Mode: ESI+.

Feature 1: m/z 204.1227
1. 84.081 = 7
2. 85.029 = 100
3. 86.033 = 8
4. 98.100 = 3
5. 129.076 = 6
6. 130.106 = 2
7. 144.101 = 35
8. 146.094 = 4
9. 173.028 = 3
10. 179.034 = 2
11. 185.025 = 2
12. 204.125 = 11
The ion is C9H18NO4+. This scan alone may not settle the call. tR 0.3 min.
Assigned peaks: 84.081: C5H10N+; 85.029: C4H5O2+; 144.101: C7H14NO2+; 204.125: C9H18NO4+ (precursor)

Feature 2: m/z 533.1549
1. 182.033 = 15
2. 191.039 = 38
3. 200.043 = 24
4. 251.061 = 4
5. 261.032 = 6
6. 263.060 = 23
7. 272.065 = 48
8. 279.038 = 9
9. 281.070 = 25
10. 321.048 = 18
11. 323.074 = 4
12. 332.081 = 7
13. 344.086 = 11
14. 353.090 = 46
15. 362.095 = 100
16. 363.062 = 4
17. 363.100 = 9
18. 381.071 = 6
Neutral losses: C6H12O6 to 353.090. Tentative formulas, best first: C20H29N4O11S+ (score 0.14, explains 100%). tR 0.4 min.

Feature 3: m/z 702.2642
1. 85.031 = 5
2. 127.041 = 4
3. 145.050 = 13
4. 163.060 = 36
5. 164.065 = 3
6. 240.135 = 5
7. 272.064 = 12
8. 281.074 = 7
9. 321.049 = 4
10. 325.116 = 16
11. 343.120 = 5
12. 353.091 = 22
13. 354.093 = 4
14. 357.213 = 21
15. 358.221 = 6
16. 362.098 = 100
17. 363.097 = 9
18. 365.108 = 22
No confident match or formula. tR 0.7 min.

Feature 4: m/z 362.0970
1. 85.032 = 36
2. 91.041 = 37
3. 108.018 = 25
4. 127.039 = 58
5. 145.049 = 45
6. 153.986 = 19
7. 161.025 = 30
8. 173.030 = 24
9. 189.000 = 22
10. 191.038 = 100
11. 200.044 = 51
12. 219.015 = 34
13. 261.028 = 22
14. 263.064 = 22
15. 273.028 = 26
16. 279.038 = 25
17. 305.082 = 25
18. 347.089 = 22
Neutral losses: C6H10O5 to 200.044. tR 0.9 min.

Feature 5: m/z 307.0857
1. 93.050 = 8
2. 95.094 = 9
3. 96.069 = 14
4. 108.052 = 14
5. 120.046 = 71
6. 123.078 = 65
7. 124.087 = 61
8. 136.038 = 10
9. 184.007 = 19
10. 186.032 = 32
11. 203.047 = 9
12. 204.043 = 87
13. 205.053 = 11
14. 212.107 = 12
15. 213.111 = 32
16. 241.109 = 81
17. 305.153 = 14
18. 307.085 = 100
[M+H]+ of C13H14N4O3S; a weak lead is Cc1cc(C)nc(NS(=O)(=O)c2ccc(NC=O)cc2)n1 or something close to it. Class: Benzene and substituted derivatives. tR 2.6 min.
Structure candidates for C13H14N4O3S [M+H]+, most likely first: Cc1cc(C)nc(NS(=O)(=O)c2ccc(NC=O)cc2)n1 (0.36); formylsulfamethin, Cc1cc(NS(=O)(=O)c2ccc(NC=O)cc2)nc(C)n1 (0.24); C=Nc1ccc(S(=O)(=O)Nc2nc(C)cc(C)n2)cc1O (in silico) (0.04); not listed (0.36)
Assigned peaks: 123.078: C6H9N3+•; 124.087: C6H10N3+; 136.038: C7H6NO2+; 184.007: C7H6NO3S+; 186.032: C11H6O3+•; 241.109: C13H13N4O+; 307.085: C13H15N4O3S+ (precursor)

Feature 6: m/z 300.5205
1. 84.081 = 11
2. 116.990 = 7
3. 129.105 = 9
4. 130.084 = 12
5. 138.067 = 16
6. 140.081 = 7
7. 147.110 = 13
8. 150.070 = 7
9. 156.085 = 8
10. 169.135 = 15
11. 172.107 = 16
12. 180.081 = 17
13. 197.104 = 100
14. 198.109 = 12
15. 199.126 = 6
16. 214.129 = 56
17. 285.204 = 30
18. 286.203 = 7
By mass alone: 84.081 C5H10N+. tR 2.8 min.

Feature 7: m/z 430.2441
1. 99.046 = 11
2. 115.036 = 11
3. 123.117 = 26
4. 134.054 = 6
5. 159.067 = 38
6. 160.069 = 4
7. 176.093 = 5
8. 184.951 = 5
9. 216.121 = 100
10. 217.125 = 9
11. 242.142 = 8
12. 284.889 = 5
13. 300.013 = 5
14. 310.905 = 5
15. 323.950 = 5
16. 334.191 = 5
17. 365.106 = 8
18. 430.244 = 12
Tentative composition C21H36NO8+. This scan alone may not settle the call. tR 3.4 min.

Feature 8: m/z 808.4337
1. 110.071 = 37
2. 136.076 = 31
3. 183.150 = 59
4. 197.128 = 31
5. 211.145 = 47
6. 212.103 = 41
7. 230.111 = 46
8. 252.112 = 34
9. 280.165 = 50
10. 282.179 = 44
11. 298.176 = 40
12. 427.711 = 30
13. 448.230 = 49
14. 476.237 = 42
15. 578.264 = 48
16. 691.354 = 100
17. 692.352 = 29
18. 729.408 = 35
By mass alone: 136.076 C8H10NO+, 110.071 C5H8N3+. tR 3.7 min.

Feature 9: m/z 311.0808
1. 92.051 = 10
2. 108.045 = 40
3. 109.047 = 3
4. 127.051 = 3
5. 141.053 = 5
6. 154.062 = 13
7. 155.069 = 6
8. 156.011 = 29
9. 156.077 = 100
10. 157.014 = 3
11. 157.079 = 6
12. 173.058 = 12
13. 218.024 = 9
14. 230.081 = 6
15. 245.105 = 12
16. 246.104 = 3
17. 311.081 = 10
[M+H]+ of C12H14N4O4S, probably Sulfadimethoxine, COc1cc(NS(=O)(=O)c2ccc(N)cc2)nc(OC)n1. Class: Benzene and substituted derivatives. tR 3.9 min.
Structure candidates for C12H14N4O4S [M+H]+, most likely first: Sulfadimethoxine, COc1cc(NS(=O)(=O)c2ccc(N)cc2)nc(OC)n1 (0.79); sulphamoprine, COc1cc(OC)nc(NS(=O)(=O)c2ccc(N)cc2)n1 (0.09); Sulfadoxine, COc1ncnc(NS(=O)(=O)c2ccc(N)cc2)c1OC (0.05); not listed (0.07)
Assigned peaks: 108.045: C6H6NO+; 154.062: C6H8N3O2+ (piece *Nc1cc(OC)nc(OC)n1); 156.011: C6H6NO2S+ (piece *S(=O)(=O)c1ccc(N)cc1); 156.077: C6H10N3O2+ (piece *Nc1cc(OC)nc(OC)n1); 173.058: C9H7N3O+•; 218.024: C6H8N3O4S+ (piece *S(=O)(=O)Nc1cc(OC)nc(OC)n1); 245.105: C12H13N4O2+; 311.081: C12H15N4O4S+ (precursor)

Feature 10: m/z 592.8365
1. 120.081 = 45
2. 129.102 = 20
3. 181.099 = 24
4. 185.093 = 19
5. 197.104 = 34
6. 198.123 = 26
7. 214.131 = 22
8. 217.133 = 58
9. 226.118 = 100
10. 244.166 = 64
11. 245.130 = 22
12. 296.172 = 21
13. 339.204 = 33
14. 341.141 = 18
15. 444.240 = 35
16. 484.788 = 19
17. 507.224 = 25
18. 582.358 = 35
By mass alone: 129.102 C6H13N2O+, 120.081 C8H10N+. tR 4.0 min.

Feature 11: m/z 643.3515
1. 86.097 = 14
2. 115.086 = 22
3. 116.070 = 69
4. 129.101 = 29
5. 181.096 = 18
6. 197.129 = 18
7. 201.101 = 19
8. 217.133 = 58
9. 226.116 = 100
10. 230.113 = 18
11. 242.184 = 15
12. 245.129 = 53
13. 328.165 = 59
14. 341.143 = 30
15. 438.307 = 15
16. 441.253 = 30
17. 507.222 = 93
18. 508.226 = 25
By mass alone: 116.070 C5H10NO2+, 115.086 C5H11N2O+, 86.097 C5H12N+. tR 4.4 min.

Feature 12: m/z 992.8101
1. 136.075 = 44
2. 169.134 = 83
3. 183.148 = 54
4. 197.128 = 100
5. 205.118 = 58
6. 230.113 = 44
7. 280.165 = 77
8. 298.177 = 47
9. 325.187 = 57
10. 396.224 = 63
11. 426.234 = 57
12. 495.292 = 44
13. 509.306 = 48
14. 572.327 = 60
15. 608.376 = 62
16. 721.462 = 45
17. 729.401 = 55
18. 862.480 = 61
By mass alone: 169.134 C9H17N2O+. tR 4.5 min.

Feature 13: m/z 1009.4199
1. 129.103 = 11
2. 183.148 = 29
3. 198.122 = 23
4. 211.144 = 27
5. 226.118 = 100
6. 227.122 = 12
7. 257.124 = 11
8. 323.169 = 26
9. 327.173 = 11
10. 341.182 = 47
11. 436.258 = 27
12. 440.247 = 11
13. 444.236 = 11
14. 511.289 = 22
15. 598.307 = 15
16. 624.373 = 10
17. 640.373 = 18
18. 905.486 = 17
By mass alone: 129.103 C6H13N2O+. tR 5.1 min.

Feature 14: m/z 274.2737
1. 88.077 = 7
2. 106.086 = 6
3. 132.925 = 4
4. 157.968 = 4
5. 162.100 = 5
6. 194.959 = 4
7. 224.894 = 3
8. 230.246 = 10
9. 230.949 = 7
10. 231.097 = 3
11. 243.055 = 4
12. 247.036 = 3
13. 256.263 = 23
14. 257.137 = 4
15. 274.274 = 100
The ion is C16H36NO2+. tR 5.3 min.

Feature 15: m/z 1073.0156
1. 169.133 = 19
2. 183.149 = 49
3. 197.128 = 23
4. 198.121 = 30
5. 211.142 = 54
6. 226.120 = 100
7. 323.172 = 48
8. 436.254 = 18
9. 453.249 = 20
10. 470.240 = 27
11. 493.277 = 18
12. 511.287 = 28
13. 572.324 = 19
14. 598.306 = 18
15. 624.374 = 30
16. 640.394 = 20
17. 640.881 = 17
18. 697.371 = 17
No confident match or formula. tR 5.5 min.

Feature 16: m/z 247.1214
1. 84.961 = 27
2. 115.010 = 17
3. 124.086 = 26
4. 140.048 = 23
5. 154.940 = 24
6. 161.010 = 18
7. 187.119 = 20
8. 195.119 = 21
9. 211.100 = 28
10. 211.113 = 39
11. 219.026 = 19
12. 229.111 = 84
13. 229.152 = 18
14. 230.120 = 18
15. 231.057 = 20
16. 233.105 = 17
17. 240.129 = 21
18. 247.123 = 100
Neutral losses: H2O to 229.111, 2 H2O to 211.100. By mass alone: 124.086 C6H10N3+. tR 6.1 min.

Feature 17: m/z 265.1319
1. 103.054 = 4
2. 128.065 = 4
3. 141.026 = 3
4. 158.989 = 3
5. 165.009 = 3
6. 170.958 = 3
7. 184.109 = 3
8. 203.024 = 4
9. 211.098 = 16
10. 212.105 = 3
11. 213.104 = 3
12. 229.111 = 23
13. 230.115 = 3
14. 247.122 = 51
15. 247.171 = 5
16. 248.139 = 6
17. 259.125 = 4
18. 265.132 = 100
Neutral losses: H2O to 247.122, 2 H2O to 229.111. By mass alone: 103.054 C8H7+. tR 6.1 min.

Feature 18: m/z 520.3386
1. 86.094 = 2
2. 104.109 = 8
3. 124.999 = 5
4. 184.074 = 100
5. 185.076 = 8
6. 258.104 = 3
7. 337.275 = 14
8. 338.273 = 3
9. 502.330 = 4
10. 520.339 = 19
Likely formula C26H50NO7P ([M+H]+, ion C26H51NO7P+). Class: Glycerophospholipids. tR 6.3 min.
Assigned peaks: 124.999: C2H6O4P+; 184.074: C5H15NO4P+; 337.275: C21H37O3+; 502.330: C26H49NO6P+; 520.339: C26H51NO7P+ (precursor)

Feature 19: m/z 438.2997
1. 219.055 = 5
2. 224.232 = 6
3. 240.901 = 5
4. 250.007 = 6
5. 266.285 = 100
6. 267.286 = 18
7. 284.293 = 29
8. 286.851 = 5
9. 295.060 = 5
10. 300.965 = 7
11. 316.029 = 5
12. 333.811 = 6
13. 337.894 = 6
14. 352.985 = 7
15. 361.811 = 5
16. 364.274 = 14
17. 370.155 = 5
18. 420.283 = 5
Tentative composition C21H45NO6P+. tR 6.6 min.
Assigned peaks: 266.285: C18H36N+

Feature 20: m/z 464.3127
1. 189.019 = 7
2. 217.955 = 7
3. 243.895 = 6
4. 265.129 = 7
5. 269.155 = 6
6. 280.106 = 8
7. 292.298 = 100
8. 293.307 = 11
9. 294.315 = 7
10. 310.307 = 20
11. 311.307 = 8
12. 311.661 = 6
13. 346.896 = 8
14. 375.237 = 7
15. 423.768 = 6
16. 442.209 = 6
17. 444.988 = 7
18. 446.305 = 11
The ion is C23H47NO6P+. tR 6.8 min.

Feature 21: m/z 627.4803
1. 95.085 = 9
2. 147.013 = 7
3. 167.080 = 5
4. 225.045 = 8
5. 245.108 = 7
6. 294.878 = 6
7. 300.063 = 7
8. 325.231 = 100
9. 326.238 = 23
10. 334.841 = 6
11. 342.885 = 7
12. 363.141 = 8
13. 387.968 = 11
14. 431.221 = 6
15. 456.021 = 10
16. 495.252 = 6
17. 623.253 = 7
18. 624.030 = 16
The ion is C34H68NaO8+. This scan alone may not settle the call. Some main peaks are unassigned, so the spectrum may be mixed. tR 7.2 min.

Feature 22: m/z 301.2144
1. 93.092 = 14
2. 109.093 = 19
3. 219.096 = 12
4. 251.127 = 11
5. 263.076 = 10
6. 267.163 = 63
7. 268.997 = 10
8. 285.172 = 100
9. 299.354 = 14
Tentative composition C20H29O2+. This scan alone may not settle the call. Some main peaks are unassigned, so the spectrum may be mixed. tR 7.7 min.

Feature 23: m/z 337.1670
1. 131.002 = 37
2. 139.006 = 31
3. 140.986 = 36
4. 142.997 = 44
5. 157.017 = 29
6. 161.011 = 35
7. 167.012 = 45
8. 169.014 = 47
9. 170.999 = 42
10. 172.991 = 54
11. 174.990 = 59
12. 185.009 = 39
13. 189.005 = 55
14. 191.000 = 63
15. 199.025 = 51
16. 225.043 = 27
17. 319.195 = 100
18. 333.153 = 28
Reads as metal adduct ion. This scan alone may not settle the call. tR 8.1 min.

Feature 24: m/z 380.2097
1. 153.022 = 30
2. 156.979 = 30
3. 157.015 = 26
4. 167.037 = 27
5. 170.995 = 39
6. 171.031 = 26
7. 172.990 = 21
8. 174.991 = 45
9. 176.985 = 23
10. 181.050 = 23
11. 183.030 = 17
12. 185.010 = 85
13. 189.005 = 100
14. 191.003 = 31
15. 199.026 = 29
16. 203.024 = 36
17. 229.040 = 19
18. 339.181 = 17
Reads as metal adduct ion. tR 8.5 min.

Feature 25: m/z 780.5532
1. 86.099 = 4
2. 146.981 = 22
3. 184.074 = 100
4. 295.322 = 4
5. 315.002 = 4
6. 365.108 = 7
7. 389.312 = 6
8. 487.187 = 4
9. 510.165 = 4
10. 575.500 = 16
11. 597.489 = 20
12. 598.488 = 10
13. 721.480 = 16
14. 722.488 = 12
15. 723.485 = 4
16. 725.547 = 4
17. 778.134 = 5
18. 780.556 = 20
Tentative composition C42H80NNaO8P+. Class: Glycerophospholipids. tR 8.7 min.
Assigned peaks: 575.500: C35H68NaO4+; 597.489: C39H65O4+; 721.480: C39H71NaO8P+; 722.488: C39H72NaO8P+•; 780.556: C42H80NNaO8P+ (precursor)

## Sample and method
Source: Homo sapiens
Acquired on: maXis
Clinical group: healthy
Extract: methanol-water (4:1)
Method: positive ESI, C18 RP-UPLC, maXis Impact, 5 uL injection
Material: breast milk
